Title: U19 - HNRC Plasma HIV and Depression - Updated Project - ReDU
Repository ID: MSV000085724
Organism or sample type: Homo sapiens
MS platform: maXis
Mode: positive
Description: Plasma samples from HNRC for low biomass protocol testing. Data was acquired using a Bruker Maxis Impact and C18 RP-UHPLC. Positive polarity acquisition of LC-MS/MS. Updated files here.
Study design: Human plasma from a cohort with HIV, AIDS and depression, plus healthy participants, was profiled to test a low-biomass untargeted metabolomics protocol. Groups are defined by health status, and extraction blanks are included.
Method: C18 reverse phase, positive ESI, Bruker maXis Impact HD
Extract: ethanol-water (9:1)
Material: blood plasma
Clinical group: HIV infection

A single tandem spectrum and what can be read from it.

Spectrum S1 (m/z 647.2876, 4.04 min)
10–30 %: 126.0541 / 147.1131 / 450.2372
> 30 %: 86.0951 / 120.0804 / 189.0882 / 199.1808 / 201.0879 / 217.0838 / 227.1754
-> By mass alone: 147.1131 C6H15N2O2+, 120.0804 C8H10N+. Commonly read as 120.0804 (phenylalanine immonium), though other structures fit.
